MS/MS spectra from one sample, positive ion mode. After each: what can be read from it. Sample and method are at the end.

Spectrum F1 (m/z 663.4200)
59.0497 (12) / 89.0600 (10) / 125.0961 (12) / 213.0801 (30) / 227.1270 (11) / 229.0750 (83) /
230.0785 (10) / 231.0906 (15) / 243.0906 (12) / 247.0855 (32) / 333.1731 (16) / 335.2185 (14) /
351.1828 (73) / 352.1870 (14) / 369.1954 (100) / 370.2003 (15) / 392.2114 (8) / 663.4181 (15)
Low-mass fragments fit 89.0600 C4H9O2+, 59.0497 C3H7O+. Retention time: 3.7 min.

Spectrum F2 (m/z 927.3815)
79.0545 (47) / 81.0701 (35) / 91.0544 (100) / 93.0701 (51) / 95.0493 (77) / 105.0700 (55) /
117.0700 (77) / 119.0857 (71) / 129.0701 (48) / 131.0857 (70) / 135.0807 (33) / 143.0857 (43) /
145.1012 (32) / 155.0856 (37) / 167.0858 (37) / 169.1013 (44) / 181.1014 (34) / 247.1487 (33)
Low-mass fragments fit 169.1013 C13H13+, 155.0856 C12H11+, 145.1012 C11H13+, 143.0857 C11H11+, 135.0807 C9H11O+, 131.0857 C10H11+, 129.0701 C10H9+, 119.0857 C9H11+, 117.0700 C9H9+, 105.0700 C8H9+, 93.0701 C7H9+, 91.0544 C7H7+, 81.0701 C6H9+, 79.0545 C6H7+. Retention time: 3.7 min.

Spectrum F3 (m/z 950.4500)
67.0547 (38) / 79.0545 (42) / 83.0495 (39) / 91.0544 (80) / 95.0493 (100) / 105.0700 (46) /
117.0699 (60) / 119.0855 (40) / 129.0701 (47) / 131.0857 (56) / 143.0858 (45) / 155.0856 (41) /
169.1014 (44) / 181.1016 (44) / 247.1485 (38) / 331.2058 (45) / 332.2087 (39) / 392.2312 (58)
Low-mass fragments fit 169.1014 C13H13+, 155.0856 C12H11+, 143.0858 C11H11+, 131.0857 C10H11+, 129.0701 C10H9+, 119.0855 C9H11+, 117.0699 C9H9+, 105.0700 C8H9+, 91.0544 C7H7+, 83.0495 C5H7O+, 79.0545 C6H7+, 67.0547 C5H7+. Retention time: 3.7 min.

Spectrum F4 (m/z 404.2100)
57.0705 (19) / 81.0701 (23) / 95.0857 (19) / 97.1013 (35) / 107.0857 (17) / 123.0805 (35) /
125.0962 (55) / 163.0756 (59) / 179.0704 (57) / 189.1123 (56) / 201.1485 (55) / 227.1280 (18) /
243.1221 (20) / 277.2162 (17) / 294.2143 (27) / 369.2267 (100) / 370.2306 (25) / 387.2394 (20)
Low-mass fragments fit 107.0857 C8H11+, 97.1013 C7H13+, 95.0857 C7H11+, 81.0701 C6H9+, 57.0705 C4H9+. Retention time: 3.7 min.

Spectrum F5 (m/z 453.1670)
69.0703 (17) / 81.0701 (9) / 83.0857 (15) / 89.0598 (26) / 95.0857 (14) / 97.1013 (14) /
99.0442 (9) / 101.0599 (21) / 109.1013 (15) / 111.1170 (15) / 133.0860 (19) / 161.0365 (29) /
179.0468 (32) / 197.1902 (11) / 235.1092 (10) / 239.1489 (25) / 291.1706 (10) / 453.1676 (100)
Candidate ion formulas, none certain: C22H30O8P+ (score 0.66, explains 100%). The first would be C22H29O8P as [M+H]+. Under C22H30O8P+: fragment formulas: 235.1092 C10H20O4P+, 197.1902 C13H25O+, 179.0468 C6H12O4P+, 161.0365 C6H10O3P+, 133.0860 C6H13O3+, 111.1170 C8H15+, 109.1013 C8H13+, 101.0599 C5H9O2+, 99.0442 C5H7O2+, 97.1013 C7H13+, 95.0857 C7H11+, 89.0598 C4H9O2+, 83.0857 C6H11+, 81.0701 C6H9+, 69.0703 C5H9+. Retention time: 3.7 min.

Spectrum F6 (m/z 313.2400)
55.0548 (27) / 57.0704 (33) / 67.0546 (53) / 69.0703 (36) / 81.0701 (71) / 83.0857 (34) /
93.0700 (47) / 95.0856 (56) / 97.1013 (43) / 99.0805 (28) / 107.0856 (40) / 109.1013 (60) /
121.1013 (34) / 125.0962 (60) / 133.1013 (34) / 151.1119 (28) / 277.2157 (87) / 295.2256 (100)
Low-mass fragments fit 121.1013 C9H13+, 109.1013 C8H13+, 107.0856 C8H11+, 97.1013 C7H13+, 95.0856 C7H11+, 93.0700 C7H9+, 83.0857 C6H11+, 81.0701 C6H9+, 69.0703 C5H9+, 67.0546 C5H7+, 57.0704 C4H9+, 55.0548 C4H7+. Retention time: 3.7 min.

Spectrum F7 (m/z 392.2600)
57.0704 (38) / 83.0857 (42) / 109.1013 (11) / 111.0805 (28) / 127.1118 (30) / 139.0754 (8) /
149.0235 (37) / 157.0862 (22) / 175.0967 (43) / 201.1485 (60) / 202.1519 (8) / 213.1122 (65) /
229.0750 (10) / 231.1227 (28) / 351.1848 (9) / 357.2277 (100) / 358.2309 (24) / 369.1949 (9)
Low-mass fragments fit 157.0862 C8H13O3+, 109.1013 C8H13+, 83.0857 C6H11+, 57.0704 C4H9+. Retention time: 3.7 min.

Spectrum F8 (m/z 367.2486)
67.0546 (22) [C5H7+] / 71.0859 (43) [C5H11+] / 81.0701 (23) [C6H9+] / 97.1013 (21) [C7H13+] / 99.0805 (28) [C6H11O+] / 113.0598 (20) [C6H9O2+] /
113.0961 (24) [C7H13O+] / 125.0962 (24) [C8H13O+] / 141.0911 (33) [C8H13O2+] / 149.0599 (47) [C9H9O2+] / 151.1119 (23) [C10H15O+] / 163.0755 (43) [C10H11O2+] /
171.1018 (21) [C9H15O3+] / 180.9898 (39) / 275.2004 (64) [C18H27O2+] / 293.2108 (100) [C18H29O3+] / 294.2140 (22) / 367.2480 (37) [precursor]
Likely formula C21H34O5 ([M+H]+, ion C21H35O5+). This scan alone may not settle the call. Retention time: 3.7 min.

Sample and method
Source: Homo sapiens
Acquired on: Q Exactive
Sample metadata: method: C18 reverse phase, positive ESI, Q Exactive; material: arm skin swab; extract: ethanol-water (9:1); time: day 2
Tags: SEED, untargeted metabolomics, fecal
MassIVE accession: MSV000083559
